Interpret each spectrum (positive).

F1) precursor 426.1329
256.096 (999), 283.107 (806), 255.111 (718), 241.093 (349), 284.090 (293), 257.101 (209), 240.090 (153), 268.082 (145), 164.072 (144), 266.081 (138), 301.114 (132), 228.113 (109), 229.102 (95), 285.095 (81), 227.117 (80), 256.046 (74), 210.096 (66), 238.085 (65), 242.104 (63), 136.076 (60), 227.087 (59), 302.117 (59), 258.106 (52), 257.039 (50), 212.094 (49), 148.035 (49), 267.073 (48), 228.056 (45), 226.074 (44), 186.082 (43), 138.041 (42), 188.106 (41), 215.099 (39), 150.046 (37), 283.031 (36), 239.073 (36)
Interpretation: Tentative formulas, best first: C18H24N3O7S+ 0.15. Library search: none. Retention 2.9 min.

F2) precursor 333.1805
273.124 (999, C15H17N2O3+ (C3H8O lost)), 227.117 (297, C14H15N2O+), 245.131 (276), 274.131 (225), 291.137 (213), 255.112 (130, C15H15N2O2+ (C3H10O2 lost)), 246.135 (106), 292.136 (103), 178.056 (71), 273.046 (66), 186.094 (61), 331.210 (60), 214.102 (59), 245.075 (50), 228.123 (50, C11H18NO4+), 291.082 (50), 145.077 (48, C9H9N2+), 256.101 (47), 292.098 (47), 146.099 (46), 158.924 (46), 223.095 (46, C12H15O4+), 275.122 (44), 248.992 (43)
Interpretation: C18H25N2O4+; most likely C18H24N2O4 as [M+H]+. No structure assigned. A better scan would help confirm this. Confidence 0.72. Retention 3.4 min.

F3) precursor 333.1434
255.113 (999, C15H15N2O2+ (C2H6O3 lost)), 241.098 (723, C14H13N2O2+ (C3H8O3 lost)), 256.115 (282), 226.073 (244), 256.096 (230, C15H14NO3+ (C2H7NO2 lost)), 213.102 (198, C13H13N2O+), 227.114 (184), 283.104 (167), 229.089 (150), 136.075 (95, C8H10NO+), 242.107 (93), 240.075 (90), 227.069 (87, C14H11O3+), 162.053 (81, C9H8NO2+), 225.071 (79), 163.090 (73), 199.076 (72, C13H11O2+), 239.083 (72, C14H11N2O2+ (C3H10O3 lost)), 301.113 (67), 228.113 (66), 170.084 (65), 148.035 (62), 115.043 (61), 242.084 (60), 253.096 (60, C15H13N2O2+ (C2H8O3 lost)), 212.091 (59, C10H14NO4+), 228.088 (59, C10H14NO5+), 176.099 (55), 107.089 (55), 173.055 (54, C6H9N2O4+), 210.082 (54), 255.048 (53), 200.099 (50), 257.075 (50), 129.065 (49, C5H9N2O2+), 238.070 (49, C11H12NO5+ (C6H9N lost))
Interpretation: Tentative composition C17H21N2O5+. Another ion of the same compound would help confirm this. Confidence 0.79. Retention 3.8 min.

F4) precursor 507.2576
331.224 (999, C21H31O3+), 313.212 (491), 287.200 (283, C19H27O2+), 295.209 (281, C14H31O6+), 149.134 (200), 227.181 (121, C17H23+), 235.136 (119), 332.235 (112), 314.216 (109), 277.190 (107), 175.114 (102), 239.180 (100, C18H23+), 187.112 (96, C13H15O+), 296.213 (95), 253.193 (92, C19H25+), 313.158 (91), 203.107 (85, C13H15O2+), 143.084 (84, C11H11+), 183.096 (80), 107.087 (80, C8H11+), 159.121 (80), 211.155 (77), 255.214 (77), 173.096 (74, C12H13O+), 221.125 (71), 287.145 (70), 177.095 (68), 135.078 (67), 177.122 (66), 283.210 (66), 173.132 (65, C13H17+), 191.106 (64, C12H15O2+), 214.134 (63), 171.114 (61), 265.195 (60, C20H25+), 249.147 (59, C15H21O3+)
Interpretation: Tentative composition C27H39O9+. Confidence 0.80. Retention 4.0 min.

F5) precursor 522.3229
504.312 (999, C29H46NO4S+ (H2O lost)), 379.293 (718), 159.118 (570), 250.109 (548), 199.143 (500), 161.136 (489, C9H21S+), 185.132 (485, C14H17+), 145.099 (436, C11H13+), 126.023 (429, C2H8NO3S+), 213.166 (427, C13H25S+), 253.192 (373), 147.120 (347, C8H19S+), 133.103 (336, C10H13+), 222.081 (310), 380.305 (302), 173.136 (267, C10H21S+), 175.146 (264, C13H19+), 187.148 (264, C14H19+), 171.118 (258, C13H15+), 241.197 (248, C15H29S+), 505.297 (240, C29H45O5S+ (NH3 lost)), 297.223 (224), 109.105 (216), 208.065 (215, C7H14NO4S+), 135.119 (212), 107.086 (210, C8H11+), 255.207 (197), 201.163 (193, C15H21+), 231.175 (191, C16H23O+), 217.161 (180, C12H25OS+), 200.149 (168), 175.123 (164), 121.102 (160, C9H13+), 214.164 (156), 157.105 (150, C9H17S+), 356.183 (150)
Interpretation: Tentative composition C29H48NO5S+. Likely class: Steroids and steroid derivatives. Confidence 0.69. Retention 4.4 min.

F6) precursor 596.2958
596.295 (999, C29H51KNO7S+ (precursor)), 578.290 (351, C29H49KNO6S+ (H2O lost)), 542.286 (252), 148.003 (180), 560.271 (172), 579.265 (115), 594.284 (103), 526.294 (78), 578.223 (61), 558.263 (60), 149.005 (59), 543.275 (57, C26H48KO7S+ (C3H3N lost)), 561.272 (57), 576.268 (53), 544.278 (38), 373.276 (38), 289.222 (37, C16H33O2S+), 580.294 (35), 524.307 (35, C28H46NO6S+ (CH5KO lost)), 378.167 (34), 255.217 (33), 369.140 (32), 524.253 (31), 244.024 (30), 362.269 (30), 377.289 (30), 146.013 (29), 472.323 (29), 201.126 (29, C14H17O+), 191.113 (29), 580.230 (29)
Interpretation: Tentative composition C29H51KNO7S+. Another ion of the same compound would help confirm this. Confidence 0.71. Retention 4.4 min.

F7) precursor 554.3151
475.339 (999, C29H47O5+ (HNO2S lost)), 126.023 (586, C2H8NO3S+), 504.312 (421), 297.221 (335), 393.276 (327, C27H37O2+), 159.119 (309, C9H19S+), 476.342 (307), 199.147 (305, C15H19+), 518.292 (240, C29H44NO5S+ (2 H2O lost)), 411.288 (239, C27H39O3+), 457.329 (216, C29H45O4+ (H3NO3S lost)), 375.268 (214), 241.193 (204, C18H25+), 379.297 (204, C27H39O+), 185.131 (203, C14H17+), 173.098 (201, C9H17OS+), 173.132 (196, C13H17+), 536.307 (185, C29H46NO6S+ (H2O lost)), 213.162 (178, C16H21+), 187.148 (176, C14H19+), 171.119 (170, C10H19S+), 251.176 (167), 161.132 (166, C12H17+), 365.279 (152), 427.280 (152, C27H39O4+), 269.185 (149), 250.113 (145), 211.150 (139, C13H23S+), 143.088 (134, C8H15S+), 367.301 (134), 249.166 (133, C16H25S+), 145.099 (126), 157.103 (119, C9H17S+), 147.117 (117, C11H15+), 119.085 (117, C9H11+), 248.094 (117, C10H18NO4S+)
Interpretation: Ion formula C29H48NO7S+; adduct and structure open. Likely class: Steroids and steroid derivatives. A better scan would help confirm this. Confidence 0.96. Retention 4.5 min.

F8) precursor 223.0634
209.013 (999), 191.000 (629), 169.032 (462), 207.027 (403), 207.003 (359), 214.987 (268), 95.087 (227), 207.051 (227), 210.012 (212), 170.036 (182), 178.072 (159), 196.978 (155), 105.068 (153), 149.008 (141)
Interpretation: Reads as siloxane background ion. A better scan would help confirm this. Confidence 0.93. Retention 4.7 min.

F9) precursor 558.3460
504.314 (999, C29H46NO4S+ (3 H2O lost)), 397.307 (688, C27H41O2+), 126.023 (668, C2H8NO3S+), 379.295 (588), 159.115 (457), 505.315 (411), 213.159 (401), 148.005 (382, C4H6NO3S+), 380.302 (341, C19H42NO6+), 253.195 (333, C19H25+), 161.130 (327), 395.293 (324, C27H39O2+), 173.134 (321, C10H21S+), 215.180 (314, C16H23+), 185.131 (310, C14H17+), 187.145 (307), 227.182 (305, C14H27S+), 522.323 (303, C29H48NO5S+ (2 H2O lost)), 201.166 (292, C12H25S+), 231.175 (278, C16H23O+), 250.114 (272), 145.100 (269, C11H13+), 255.208 (265, C19H27+), 248.095 (255, C10H18NO4S+), 199.143 (248), 241.195 (229, C18H25+), 396.293 (212, C23H42NO2S+), 398.307 (209), 157.105 (206, C9H17S+), 147.110 (205), 502.301 (202), 271.194 (201), 217.160 (200), 377.280 (197, C27H37O+), 361.285 (172), 149.138 (165)
Interpretation: Tentatively CC(CCCC(C)C1CCC2C3C(O)CC4CC(O)CCC4(C)C3CC(O)C12C)C(=O)NCCS(=O)(=O)O or a related isomer (C29H51NO7S, [M+H]+). Likely class: Steroids and steroid derivatives. Confidence 0.51. Retention 4.7 min.
Structure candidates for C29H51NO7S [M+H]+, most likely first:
CC(CCC(O)C(C)C1CCC2C3CCC4CC(O)CCC4(C)C3CC(O)C12C)C(=O)NCCS(=O)(=O)O (in silico): 0.06
CC(CCC(O)C(C)C1CCC2C3C(O)CC4CC(O)CCC4(C)C3CCC12C)C(=O)NCCS(=O)(=O)O (in silico): 0.04
CC(CCCC(C)C1CCC2C3C(O)CC4CC(O)CCC4(C)C3CC(O)C12C)C(=O)NCCS(=O)(=O)O: 0.03
none of these: 0.87

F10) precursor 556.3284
126.023 (999, C2H8NO3S+), 504.315 (985), 379.296 (573, C27H39O+), 395.294 (525), 397.306 (471, C27H41O2+), 522.323 (449), 253.196 (427), 199.148 (427, C15H19+), 161.132 (425, C12H17+), 159.120 (400, C9H19S+), 213.162 (388, C16H21+), 457.328 (376, C29H45O4+ (H5NO3S lost)), 250.110 (350, C10H20NO4S+), 215.174 (315), 520.313 (309, C29H46NO5S+ (2 H2O lost)), 185.133 (306, C14H17+), 367.302 (301), 396.298 (279, C19H42NO7+), 187.148 (271, C14H19+), 147.119 (264, C8H19S+), 145.102 (260, C11H13+), 201.159 (248), 271.209 (235, C16H31OS+), 133.102 (234, C10H13+), 502.290 (228), 173.134 (225, C10H21S+), 380.299 (223), 377.286 (221), 157.101 (221, C12H13+), 175.152 (221, C10H23S+), 269.183 (221), 203.174 (213), 248.092 (203, C13H14NO4+), 225.164 (198, C17H21+), 297.216 (165), 149.130 (164)
Interpretation: Tentatively CC(CCC(O)C(C)C(=O)NCCS(=O)(=O)O)C1CCC2C3C(O)CC4CC(O)CCC4(C)C3CC(O)C12C or a related isomer (C29H51NO8S, [M+H-H2O]+). Likely class: Steroids and steroid derivatives. Confidence 0.51. Retention 4.7 min.

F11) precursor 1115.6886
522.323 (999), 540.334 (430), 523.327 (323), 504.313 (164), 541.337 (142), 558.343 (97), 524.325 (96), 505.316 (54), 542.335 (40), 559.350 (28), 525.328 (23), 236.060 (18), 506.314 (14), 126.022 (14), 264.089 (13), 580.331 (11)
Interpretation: Ion formula C58H103N2O14S2+; adduct and structure open. Much of the strong signal is not assigned to this ion. Retention 4.8 min.

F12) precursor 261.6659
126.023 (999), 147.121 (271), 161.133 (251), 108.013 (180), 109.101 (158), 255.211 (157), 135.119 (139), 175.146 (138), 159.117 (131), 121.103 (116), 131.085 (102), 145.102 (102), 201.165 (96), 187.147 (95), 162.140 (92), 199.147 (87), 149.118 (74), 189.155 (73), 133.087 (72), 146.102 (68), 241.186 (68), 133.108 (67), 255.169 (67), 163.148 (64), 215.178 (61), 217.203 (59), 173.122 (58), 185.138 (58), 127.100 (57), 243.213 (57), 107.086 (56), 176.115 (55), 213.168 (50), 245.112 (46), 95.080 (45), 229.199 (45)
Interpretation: No confident formula. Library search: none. Retention 4.8 min.

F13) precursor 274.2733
274.272 (999, C16H36NO2+ (precursor)), 256.264 (239, C16H34NO+ (H2O lost)), 256.238 (102), 106.084 (90), 257.265 (55), 230.247 (48, C14H32NO+ (C2H4O lost)), 102.087 (35), 230.228 (35), 109.099 (27, C8H13+), 272.223 (21)
Interpretation: Tentatively Lauryldiethanolamine, CCCCCCCCCCCCN(CCO)CCO or a related isomer (C16H35NO2, [M+H]+). Confidence 0.66. Retention 4.8 min.
Structure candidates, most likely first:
Lauryldiethanolamine, CCCCCCCCCCCCN(CCO)CCO as [M+H]+: 0.66
Palmitic acid, CCCCCCCCCCCCCCCC(=O)O as [M+NH4]+: 0.03
none of these: 0.31

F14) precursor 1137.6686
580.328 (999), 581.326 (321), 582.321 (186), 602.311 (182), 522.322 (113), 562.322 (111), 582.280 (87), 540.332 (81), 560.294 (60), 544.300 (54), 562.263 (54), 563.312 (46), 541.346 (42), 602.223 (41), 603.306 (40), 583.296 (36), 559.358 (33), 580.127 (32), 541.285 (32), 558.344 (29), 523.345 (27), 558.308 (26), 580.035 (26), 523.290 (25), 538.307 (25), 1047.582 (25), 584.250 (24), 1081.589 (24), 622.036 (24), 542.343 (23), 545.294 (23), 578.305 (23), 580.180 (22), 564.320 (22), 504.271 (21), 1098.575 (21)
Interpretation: Tentative composition C58H102N2NaO14S2+. Much of the strong signal is not assigned to this ion. Retention 4.9 min.

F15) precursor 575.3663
504.315 (999, C29H46NO4S+ (H9NO3 lost)), 522.324 (845, C29H48NO5S+ (2 H2O + NH3 lost)), 126.023 (662, C2H8NO3S+), 560.270 (580), 148.003 (525), 236.055 (481), 542.297 (453), 201.165 (448), 505.325 (307, C25H49N2O6S+ (C4H6O lost)), 175.149 (272, C13H19+), 523.330 (239), 215.182 (231, C13H27S+), 248.095 (212, C10H18NO4S+), 504.248 (186), 340.159 (184), 264.087 (182), 121.097 (174, C4H13N2O2+), 323.266 (170, C19H35N2O2+), 543.296 (168), 283.248 (163), 379.290 (147), 163.141 (130), 227.175 (125, C12H23N2O2+), 213.164 (122, C16H21+), 285.218 (118, C15H29N2O3+), 561.265 (114), 147.114 (112, C6H15N2O2+), 95.088 (108), 524.301 (106), 189.163 (104, C14H21+), 342.161 (104), 397.306 (102), 149.137 (101), 255.213 (101, C16H31S+), 119.081 (99, C4H11N2O2+), 161.134 (99, C12H17+)
Interpretation: Tentatively CC(CCCC(C)C1CCC2C3C(O)CC4CC(O)CCC4(C)C3CC(O)C12C)C(=O)NCCS(=O)(=O)O or a related isomer (C29H51NO7S, [M+NH4]+). Likely class: Steroids and steroid derivatives. A better scan would help confirm this. Confidence 0.51. Retention 4.9 min.
Structure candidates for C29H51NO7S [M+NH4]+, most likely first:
CC(CCCC(C)C1CCC2C3C(O)CC4CC(O)CCC4(C)C3CC(O)C12C)C(=O)NCCS(=O)(=O)O: 0.21
CC(CCCC(C)C1CCC2C3C(O)CC4CC(O)CC(O)C4(C)C3CCC12C)C(=O)NCCS(=O)(=O)O: 0.03
none of these: 0.76

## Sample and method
Source given for the study: animalia
MS platform: maXis
Preparation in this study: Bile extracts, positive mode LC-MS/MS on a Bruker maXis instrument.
This injection: material: gallbladder; method: positive mode LC-MS/MS, maXis
Dataset: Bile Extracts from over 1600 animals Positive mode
Tags: Bile Acids, Animals, Bile Salts
